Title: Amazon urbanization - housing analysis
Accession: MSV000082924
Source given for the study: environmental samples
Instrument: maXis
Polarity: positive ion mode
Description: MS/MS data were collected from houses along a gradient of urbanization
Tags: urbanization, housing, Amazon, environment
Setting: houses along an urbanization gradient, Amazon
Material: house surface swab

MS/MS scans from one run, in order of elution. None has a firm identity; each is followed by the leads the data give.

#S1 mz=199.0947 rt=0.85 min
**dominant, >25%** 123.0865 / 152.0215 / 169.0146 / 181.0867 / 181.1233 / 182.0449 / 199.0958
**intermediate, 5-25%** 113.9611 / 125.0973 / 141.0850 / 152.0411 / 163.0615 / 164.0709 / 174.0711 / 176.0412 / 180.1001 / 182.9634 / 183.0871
Tentative composition C10H15O4+. This scan alone may not settle the call. Some main peaks are unassigned, so the spectrum may be mixed.

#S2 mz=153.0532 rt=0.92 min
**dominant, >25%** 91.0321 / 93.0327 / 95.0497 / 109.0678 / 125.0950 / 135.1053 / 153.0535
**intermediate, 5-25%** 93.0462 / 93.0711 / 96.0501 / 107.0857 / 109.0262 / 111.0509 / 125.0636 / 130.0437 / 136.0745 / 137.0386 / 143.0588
Tentative composition C8H9O3+. This scan alone may not settle the call. Some main peaks are unassigned, so the spectrum may be mixed.

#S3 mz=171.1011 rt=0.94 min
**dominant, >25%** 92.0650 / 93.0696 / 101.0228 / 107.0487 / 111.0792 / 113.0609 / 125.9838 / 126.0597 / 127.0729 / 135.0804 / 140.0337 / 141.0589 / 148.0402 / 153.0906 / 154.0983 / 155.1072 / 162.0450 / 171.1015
Tentative composition C9H15O3+.

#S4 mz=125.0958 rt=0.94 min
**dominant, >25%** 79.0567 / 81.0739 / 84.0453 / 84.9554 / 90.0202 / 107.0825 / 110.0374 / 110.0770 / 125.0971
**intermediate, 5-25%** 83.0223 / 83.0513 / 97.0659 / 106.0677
Tentative composition C8H13O+. This scan alone may not settle the call.

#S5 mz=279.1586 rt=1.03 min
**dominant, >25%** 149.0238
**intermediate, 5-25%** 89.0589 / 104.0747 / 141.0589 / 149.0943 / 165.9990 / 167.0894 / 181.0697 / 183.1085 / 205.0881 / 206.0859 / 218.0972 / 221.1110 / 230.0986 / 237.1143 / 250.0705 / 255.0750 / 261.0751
Tentative composition C16H23O4+.

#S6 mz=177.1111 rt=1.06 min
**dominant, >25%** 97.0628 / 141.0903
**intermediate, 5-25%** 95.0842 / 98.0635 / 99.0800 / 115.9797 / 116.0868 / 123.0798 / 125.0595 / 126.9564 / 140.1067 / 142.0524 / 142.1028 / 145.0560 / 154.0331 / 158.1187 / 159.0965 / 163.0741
Tentative composition C8H17O4+. Some main peaks are unassigned, so the spectrum may be mixed.

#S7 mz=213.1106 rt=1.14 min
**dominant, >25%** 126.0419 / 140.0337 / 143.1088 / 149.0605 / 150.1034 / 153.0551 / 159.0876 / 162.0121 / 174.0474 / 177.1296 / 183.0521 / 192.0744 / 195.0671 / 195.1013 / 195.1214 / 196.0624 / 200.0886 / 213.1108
Tentative composition C9H18NaO4+. This spectrum alone may not be enough to confirm it. Some main peaks are unassigned, so the spectrum may be mixed.

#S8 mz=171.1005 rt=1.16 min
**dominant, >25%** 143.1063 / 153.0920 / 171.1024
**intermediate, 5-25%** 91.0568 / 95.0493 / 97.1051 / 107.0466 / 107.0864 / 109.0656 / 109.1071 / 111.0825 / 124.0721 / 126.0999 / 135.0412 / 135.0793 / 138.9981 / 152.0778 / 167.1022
Tentative composition C9H15O3+. Some main peaks are unassigned, so the spectrum may be mixed.

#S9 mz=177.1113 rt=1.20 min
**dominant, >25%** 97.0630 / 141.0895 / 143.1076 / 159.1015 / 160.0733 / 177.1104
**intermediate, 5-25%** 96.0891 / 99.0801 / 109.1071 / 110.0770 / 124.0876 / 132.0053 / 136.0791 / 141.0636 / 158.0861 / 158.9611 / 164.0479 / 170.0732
Tentative composition C8H17O4+. Some main peaks are unassigned, so the spectrum may be mixed.

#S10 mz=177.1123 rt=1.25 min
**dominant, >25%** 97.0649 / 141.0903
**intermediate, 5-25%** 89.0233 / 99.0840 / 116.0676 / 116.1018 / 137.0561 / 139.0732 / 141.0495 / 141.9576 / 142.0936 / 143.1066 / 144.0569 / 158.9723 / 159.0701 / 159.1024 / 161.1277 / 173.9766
Tentative composition C8H17O4+.

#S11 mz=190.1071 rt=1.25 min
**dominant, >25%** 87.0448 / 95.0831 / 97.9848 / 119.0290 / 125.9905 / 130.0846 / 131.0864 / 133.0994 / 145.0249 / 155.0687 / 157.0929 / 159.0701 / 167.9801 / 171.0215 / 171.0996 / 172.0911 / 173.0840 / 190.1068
Tentative composition C8H16NO4+. Some main peaks are unassigned, so the spectrum may be mixed.

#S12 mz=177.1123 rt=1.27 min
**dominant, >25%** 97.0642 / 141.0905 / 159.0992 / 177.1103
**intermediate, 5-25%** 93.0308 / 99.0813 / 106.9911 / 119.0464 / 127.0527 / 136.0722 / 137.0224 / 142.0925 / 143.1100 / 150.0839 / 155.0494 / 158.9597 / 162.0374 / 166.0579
Tentative composition C8H17O4+.
Ranked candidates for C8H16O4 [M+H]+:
2,3,5,6-tetramethyl-1,4-dioxane-2,5-diol, CC1OC(C)(O)C(C)OC1(C)O: 0.13
something else: 0.87
Fragment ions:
177.1103 C8H17O4+ precursor
141.0905 C8H13O2+ (2 H2O lost)
99.0813 C6H11O+ (C2H6O3 lost)
97.0642 C6H9O+ (C2H8O3 lost)

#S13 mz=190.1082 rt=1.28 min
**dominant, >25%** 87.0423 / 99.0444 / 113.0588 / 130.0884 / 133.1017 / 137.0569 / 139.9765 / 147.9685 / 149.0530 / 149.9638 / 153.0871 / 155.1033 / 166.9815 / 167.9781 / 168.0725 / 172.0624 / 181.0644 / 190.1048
Tentative composition C8H16NO4+. This scan alone may not settle the call. Some main peaks are unassigned, so the spectrum may be mixed.

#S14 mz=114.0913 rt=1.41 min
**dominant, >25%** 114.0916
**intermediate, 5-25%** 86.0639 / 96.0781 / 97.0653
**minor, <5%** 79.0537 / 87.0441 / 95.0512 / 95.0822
The ion is C6H12NO+. This scan alone may not settle the call.

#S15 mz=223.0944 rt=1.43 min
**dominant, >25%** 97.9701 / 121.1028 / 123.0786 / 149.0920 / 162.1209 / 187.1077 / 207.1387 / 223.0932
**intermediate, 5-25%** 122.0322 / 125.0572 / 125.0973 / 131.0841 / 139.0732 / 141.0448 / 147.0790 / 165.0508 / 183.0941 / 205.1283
Tentative composition C10H16NaO4+. This spectrum alone may not be enough to confirm it. Some main peaks are unassigned, so the spectrum may be mixed.

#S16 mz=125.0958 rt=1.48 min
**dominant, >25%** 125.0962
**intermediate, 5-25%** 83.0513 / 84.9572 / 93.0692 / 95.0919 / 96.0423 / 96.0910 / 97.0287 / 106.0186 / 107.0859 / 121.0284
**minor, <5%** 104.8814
The ion is C8H13O+.

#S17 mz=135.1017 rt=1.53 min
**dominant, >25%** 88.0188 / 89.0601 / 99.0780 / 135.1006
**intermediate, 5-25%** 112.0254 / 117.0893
C6H15O3+; most likely C6H14O3 as [M+H]+. No structure assigned.

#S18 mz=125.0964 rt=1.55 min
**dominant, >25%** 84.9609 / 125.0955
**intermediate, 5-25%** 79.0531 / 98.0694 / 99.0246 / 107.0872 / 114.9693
Tentative composition C8H13O+.

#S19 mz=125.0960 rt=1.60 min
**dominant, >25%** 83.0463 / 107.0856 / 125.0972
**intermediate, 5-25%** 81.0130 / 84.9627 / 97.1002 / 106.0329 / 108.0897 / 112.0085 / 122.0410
Tentative composition C8H13O+.

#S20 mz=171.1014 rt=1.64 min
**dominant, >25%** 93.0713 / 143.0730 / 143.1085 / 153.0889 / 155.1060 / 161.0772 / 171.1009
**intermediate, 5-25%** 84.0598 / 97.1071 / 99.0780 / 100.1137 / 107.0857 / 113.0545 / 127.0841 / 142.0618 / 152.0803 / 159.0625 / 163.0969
Tentative composition C9H15O3+. This scan alone may not settle the call. Some main peaks are unassigned, so the spectrum may be mixed.

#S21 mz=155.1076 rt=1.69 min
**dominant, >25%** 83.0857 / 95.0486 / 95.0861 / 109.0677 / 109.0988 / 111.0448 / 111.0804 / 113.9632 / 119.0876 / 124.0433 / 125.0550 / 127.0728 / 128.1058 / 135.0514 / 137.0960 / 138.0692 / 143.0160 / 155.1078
The ion is C9H15O2+.

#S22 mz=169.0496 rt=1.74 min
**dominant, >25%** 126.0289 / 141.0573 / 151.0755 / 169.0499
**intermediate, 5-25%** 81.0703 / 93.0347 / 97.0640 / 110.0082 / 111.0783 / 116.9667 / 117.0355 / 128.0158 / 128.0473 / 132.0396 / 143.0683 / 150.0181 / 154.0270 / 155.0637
Tentative composition C8H9O4+. This scan alone may not settle the call. Some main peaks are unassigned, so the spectrum may be mixed.

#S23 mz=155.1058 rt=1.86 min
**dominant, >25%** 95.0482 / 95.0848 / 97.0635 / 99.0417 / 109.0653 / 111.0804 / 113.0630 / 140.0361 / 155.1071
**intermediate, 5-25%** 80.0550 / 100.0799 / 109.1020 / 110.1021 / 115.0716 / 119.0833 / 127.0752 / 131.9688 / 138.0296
The ion is C9H15O2+.

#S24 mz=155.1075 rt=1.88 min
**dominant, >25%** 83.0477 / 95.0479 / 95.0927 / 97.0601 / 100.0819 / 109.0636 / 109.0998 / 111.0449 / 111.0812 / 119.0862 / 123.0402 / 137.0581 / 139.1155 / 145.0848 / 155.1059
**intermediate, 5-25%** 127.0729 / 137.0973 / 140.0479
The ion is C9H15O2+.

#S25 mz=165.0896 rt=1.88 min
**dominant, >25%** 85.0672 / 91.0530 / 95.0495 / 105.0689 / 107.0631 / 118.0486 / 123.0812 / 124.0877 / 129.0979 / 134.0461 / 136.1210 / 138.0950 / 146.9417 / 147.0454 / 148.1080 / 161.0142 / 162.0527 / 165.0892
The ion is C8H14NaO2+. Another ion of the same compound would help confirm this. Some main peaks are unassigned, so the spectrum may be mixed.
